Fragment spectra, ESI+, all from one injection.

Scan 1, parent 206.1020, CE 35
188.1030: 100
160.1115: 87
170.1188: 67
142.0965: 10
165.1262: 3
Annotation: Tentative composition C8H16NO5+. A better scan would help confirm this. Much of the strong signal is not assigned to this ion. Retention 13.0 min.

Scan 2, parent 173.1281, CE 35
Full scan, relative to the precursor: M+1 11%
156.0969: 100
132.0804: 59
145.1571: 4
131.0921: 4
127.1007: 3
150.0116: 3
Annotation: Tentative composition C8H17N2O2+. Much of the strong signal is not assigned to this ion. Retention 12.5 min.

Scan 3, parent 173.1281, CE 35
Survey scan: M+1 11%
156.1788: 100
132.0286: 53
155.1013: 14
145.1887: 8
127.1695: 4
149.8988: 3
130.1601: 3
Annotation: Composition C8H17N2O2+; not identified further. A better scan would help confirm this. Much of the strong signal is not assigned to this ion. Retention 12.4 min.

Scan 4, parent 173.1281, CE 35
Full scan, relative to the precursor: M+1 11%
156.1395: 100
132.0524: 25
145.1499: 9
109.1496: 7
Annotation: Composition C8H17N2O2+; not identified further. A better scan would help confirm this. Much of the strong signal is not assigned to this ion. Retention 12.3 min.

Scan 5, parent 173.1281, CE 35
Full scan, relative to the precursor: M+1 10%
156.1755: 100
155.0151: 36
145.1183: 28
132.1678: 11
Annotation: Tentative composition C8H17N2O2+. A better scan would help confirm this. Much of the strong signal is not assigned to this ion. Retention 12.2 min.

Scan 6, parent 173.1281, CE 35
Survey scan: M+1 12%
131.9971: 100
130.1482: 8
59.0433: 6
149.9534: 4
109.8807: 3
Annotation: Composition C8H17N2O2+; not identified further. A better scan would help confirm this. Much of the strong signal is not assigned to this ion. Retention 12.5 min.

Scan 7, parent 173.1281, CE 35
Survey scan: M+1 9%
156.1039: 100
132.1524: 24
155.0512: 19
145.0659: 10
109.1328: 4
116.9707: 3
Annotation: Tentative composition C8H17N2O2+. Retention 12.3 min.

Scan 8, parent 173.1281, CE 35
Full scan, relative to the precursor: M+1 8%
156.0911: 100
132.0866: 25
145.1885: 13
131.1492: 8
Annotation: Tentative composition C8H17N2O2+. This ion alone may not settle the call. Much of the strong signal is not assigned to this ion. Retention 12.1 min.

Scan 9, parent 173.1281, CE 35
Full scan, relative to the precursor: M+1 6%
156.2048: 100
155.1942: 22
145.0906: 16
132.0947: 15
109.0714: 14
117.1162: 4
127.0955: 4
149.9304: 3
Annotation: Composition C8H17N2O2+; not identified further. A better scan would help confirm this. Much of the strong signal is not assigned to this ion. Retention 12.3 min.

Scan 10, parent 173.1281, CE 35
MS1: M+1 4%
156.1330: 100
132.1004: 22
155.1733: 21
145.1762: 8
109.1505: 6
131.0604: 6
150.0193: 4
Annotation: Tentative composition C8H17N2O2+. A better scan would help confirm this. Much of the strong signal is not assigned to this ion. Retention 12.3 min.

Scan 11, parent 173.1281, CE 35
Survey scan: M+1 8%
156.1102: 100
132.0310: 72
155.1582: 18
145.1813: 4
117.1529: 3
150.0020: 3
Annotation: Tentative composition C8H17N2O2+. This ion alone may not settle the call. Much of the strong signal is not assigned to this ion. Retention 12.7 min.

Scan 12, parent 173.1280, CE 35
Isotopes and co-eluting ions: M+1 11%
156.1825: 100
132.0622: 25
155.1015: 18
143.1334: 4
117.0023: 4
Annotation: Tentative composition C8H17N2O2+. This ion alone may not settle the call. Much of the strong signal is not assigned to this ion. Retention 12.1 min.

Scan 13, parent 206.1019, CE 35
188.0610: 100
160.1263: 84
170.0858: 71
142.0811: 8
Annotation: Tentative composition C8H16NO5+. A better scan would help confirm this. Much of the strong signal is not assigned to this ion. Retention 12.9 min.

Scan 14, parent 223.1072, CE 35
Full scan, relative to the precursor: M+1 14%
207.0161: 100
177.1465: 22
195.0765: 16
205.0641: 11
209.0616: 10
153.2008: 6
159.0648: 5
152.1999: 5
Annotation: Tentative composition C11H15N2O3+. This ion alone may not settle the call. Much of the strong signal is not assigned to this ion. Retention 12.3 min.

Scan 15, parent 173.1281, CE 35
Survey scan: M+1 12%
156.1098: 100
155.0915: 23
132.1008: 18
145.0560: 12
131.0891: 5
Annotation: Tentative composition C8H17N2O2+. This ion alone may not settle the call. Much of the strong signal is not assigned to this ion. Retention 12.2 min.

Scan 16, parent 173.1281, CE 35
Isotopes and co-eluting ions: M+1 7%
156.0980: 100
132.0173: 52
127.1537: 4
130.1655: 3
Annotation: Tentative composition C8H17N2O2+. Retention 12.4 min.

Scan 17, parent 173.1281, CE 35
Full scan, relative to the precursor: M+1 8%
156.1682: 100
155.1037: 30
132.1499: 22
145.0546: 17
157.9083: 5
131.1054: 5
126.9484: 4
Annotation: Tentative composition C8H17N2O2+. This ion alone may not settle the call. Much of the strong signal is not assigned to this ion. Retention 12.2 min.

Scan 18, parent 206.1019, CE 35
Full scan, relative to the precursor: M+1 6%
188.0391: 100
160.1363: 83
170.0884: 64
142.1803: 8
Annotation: Tentative composition C8H16NO5+. A better scan would help confirm this. Much of the strong signal is not assigned to this ion. Retention 12.9 min.

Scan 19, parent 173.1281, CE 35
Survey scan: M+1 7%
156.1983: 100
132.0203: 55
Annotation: Tentative composition C8H17N2O2+. This ion alone may not settle the call. Much of the strong signal is not assigned to this ion. Retention 12.7 min.

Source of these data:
Species named by the depositors: Brassica oleracea var. capitata
Instrument: LTQ-FT (Thermo Fisher Scientific)
Run details: tissue: leaf; cultivar: Kinkei201gou; organism: Brassica oleracea var. capitata
Title: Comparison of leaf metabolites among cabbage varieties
